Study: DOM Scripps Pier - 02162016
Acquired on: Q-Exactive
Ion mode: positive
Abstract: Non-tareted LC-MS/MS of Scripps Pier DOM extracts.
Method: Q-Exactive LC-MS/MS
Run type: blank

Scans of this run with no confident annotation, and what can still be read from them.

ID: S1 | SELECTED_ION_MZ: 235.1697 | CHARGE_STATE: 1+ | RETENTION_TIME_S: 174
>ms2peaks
235.1697 (100) <C15H23O2+ precursor>
179.1075 (22) <C11H15O2+ (loss of C4H8)>
230.0934 (3)
101.0595 (3) <C5H9O2+>
95.9726 (3)
138.0639 (2)
//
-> Likely formula C15H22O2 ([M+H]+, ion C15H23O2+). Confidence 0.74.

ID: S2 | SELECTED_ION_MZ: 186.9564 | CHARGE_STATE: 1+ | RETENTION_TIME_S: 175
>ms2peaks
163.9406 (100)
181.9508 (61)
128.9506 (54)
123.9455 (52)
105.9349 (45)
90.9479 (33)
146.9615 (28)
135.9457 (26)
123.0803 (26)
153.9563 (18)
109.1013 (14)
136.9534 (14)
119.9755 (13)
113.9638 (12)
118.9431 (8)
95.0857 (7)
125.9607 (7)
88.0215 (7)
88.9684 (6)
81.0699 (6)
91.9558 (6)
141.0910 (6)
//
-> Reads as inorganic or metal-containing ion. Confidence 0.80.

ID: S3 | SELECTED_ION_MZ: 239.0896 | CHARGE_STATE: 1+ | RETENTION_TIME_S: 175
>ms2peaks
239.0891 (100) <C10H16NaO5+ precursor>
89.0599 (40) <C4H9O2+>
163.0755 (30) <C10H11O2+ (loss of H5NaO3)>
105.0338 (25) <C7H5O+>
133.0859 (20) <C6H13O3+>
127.1032 (4)
221.1155 (4)
168.9926 (3)
80.8786 (3)
202.9589 (3)
//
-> [M+Na]+ of C10H16O5; best candidate, uncertain: Lactone G (AA-DEG), O=C1CCCCC(=O)OCCOCCO1. This ion alone may not settle the call. Confidence 0.62.
